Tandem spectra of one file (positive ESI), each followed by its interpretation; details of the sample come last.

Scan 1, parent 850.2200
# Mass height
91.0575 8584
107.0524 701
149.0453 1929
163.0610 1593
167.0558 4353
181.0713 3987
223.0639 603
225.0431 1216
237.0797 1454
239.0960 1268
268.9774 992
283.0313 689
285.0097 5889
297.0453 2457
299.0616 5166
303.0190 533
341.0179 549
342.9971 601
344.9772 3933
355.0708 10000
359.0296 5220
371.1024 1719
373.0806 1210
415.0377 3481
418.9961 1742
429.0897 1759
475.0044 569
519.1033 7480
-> Reads as siloxane background ion. Confidence 0.95. Retention time: 685 s.

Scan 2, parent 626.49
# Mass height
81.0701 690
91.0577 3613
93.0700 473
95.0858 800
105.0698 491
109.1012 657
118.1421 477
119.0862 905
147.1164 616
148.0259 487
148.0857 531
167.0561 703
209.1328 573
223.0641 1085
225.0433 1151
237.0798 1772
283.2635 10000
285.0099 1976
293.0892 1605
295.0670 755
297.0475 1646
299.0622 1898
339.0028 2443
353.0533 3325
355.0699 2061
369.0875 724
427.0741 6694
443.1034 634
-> By mass alone: 147.1164 C11H15+, 119.0862 C9H11+, 109.1012 C8H13+, 95.0858 C7H11+, 81.0701 C6H9+. Retention time: 686 s.

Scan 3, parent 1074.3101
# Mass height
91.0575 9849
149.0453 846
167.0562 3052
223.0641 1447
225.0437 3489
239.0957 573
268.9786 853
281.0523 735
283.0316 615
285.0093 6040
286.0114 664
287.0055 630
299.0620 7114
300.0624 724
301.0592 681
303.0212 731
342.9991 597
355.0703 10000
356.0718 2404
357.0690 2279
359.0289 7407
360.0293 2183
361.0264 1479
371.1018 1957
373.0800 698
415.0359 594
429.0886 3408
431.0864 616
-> Reads as siloxane background ion. Confidence 0.95. Retention time: 686 s.

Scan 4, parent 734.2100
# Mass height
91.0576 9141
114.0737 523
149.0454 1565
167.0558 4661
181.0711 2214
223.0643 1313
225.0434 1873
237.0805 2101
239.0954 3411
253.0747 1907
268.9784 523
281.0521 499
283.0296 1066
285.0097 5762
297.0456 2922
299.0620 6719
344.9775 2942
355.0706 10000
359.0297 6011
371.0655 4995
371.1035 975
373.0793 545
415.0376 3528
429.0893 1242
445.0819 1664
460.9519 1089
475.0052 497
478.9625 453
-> Reads as siloxane background ion. Confidence 0.95. Retention time: 688 s.

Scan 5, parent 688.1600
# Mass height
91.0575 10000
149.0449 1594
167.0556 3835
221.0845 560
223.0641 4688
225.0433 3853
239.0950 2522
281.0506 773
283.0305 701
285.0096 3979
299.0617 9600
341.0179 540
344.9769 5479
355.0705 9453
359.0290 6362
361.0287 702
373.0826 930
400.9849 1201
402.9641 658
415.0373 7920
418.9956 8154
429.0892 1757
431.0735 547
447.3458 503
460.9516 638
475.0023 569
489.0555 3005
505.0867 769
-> Reads as siloxane background ion. Confidence 0.95. Retention time: 689 s.

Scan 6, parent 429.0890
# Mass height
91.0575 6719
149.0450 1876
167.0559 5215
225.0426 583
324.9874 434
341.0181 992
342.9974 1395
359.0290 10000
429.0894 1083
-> Reads as siloxane background ion. Confidence 0.95. Retention time: 691 s.

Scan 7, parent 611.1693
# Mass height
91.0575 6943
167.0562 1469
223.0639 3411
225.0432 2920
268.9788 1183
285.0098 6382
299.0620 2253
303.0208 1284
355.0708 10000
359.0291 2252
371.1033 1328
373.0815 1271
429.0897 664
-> Reads as siloxane background ion. Confidence 0.95. Retention time: 691 s.

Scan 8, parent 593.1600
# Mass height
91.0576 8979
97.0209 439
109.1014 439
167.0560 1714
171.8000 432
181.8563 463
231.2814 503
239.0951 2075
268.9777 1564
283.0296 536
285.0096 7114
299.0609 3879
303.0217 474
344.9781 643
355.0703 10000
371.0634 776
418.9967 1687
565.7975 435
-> Reads as siloxane background ion. Confidence 0.95. Retention time: 692 s.

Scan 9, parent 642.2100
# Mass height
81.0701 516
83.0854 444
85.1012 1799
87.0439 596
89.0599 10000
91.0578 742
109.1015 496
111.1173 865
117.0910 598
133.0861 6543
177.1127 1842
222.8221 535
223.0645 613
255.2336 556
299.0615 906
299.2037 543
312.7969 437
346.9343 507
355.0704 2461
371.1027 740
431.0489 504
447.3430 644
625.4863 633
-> Reads as siloxane background ion. A better scan would help confirm this. Confidence 0.93. Retention time: 692 s.

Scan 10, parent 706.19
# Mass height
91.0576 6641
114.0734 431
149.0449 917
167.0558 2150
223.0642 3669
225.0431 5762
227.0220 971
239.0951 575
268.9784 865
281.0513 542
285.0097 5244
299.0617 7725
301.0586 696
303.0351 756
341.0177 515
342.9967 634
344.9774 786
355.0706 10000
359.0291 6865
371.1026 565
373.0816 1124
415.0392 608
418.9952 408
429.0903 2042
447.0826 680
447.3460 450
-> Reads as siloxane background ion. Confidence 0.95. Retention time: 692 s.

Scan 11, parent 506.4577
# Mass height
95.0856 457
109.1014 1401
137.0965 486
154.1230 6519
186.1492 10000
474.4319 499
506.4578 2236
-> By mass alone: 154.1230 C9H16NO+, 109.1014 C8H13+. Retention time: 693 s.

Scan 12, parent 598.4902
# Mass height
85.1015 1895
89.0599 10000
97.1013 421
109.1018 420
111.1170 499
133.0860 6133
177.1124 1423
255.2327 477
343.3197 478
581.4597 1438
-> By mass alone: 133.0860 C6H13O3+, 89.0599 C4H9O2+, 85.1015 C6H13+. Possible markers: 133.0860 (polyethylene glycol unit), 89.0599 (polyethylene glycol unit). Retention time: 693 s.

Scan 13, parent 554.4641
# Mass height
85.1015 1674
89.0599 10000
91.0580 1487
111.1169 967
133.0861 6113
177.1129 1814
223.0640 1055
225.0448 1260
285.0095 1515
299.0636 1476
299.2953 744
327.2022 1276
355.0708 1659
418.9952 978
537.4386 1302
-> By mass alone: 133.0861 C6H13O3+, 111.1169 C8H15+, 89.0599 C4H9O2+, 85.1015 C6H13+. Possible markers: 133.0861 (polyethylene glycol unit), 89.0599 (polyethylene glycol unit). Retention time: 694 s.

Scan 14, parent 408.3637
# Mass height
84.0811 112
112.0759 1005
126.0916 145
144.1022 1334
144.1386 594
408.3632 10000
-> By mass alone: 144.1386 C8H18NO+, 144.1022 C7H14NO2+, 126.0916 C7H12NO+, 112.0759 C6H10NO+, 84.0811 C5H10N+. Retention time: 695 s.

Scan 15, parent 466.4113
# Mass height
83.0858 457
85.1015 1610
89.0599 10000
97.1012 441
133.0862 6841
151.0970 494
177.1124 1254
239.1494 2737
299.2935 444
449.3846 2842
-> By mass alone: 133.0862 C6H13O3+, 89.0599 C4H9O2+, 85.1015 C6H13+. Possible markers: 133.0862 (polyethylene glycol unit), 89.0599 (polyethylene glycol unit). Retention time: 695 s.

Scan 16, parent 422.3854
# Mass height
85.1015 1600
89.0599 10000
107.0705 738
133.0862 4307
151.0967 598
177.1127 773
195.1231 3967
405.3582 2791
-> By mass alone: 133.0862 C6H13O3+, 107.0705 C4H11O3+, 89.0599 C4H9O2+, 85.1015 C6H13+. Possible markers: 133.0862 (polyethylene glycol unit), 89.0599 (polyethylene glycol unit). Retention time: 695 s.

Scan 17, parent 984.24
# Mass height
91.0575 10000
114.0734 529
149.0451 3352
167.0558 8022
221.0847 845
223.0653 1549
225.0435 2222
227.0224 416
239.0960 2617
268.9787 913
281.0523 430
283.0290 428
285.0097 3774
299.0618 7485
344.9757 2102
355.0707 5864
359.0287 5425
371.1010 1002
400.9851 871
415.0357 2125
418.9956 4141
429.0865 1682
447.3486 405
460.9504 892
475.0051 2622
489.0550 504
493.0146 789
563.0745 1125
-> Reads as siloxane background ion. Confidence 0.95. Retention time: 696 s.

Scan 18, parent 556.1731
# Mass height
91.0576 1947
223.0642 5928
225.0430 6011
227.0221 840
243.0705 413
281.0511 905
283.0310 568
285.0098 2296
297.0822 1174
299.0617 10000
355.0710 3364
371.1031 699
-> Reads as siloxane background ion. Confidence 0.95. Retention time: 696 s.

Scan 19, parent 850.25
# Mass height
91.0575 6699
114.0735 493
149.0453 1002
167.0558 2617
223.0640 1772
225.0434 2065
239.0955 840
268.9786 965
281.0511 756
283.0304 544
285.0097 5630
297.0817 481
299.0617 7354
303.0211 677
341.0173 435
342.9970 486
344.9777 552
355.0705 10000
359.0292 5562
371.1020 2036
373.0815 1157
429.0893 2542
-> Reads as siloxane background ion. Confidence 0.95. Retention time: 696 s.

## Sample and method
Source given for the study: environmental samples
Instrument: Q Exactive
Setting: coral reef, Moorea
Material: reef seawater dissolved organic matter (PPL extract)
Extract: solid-phase extraction (PPL)
Title: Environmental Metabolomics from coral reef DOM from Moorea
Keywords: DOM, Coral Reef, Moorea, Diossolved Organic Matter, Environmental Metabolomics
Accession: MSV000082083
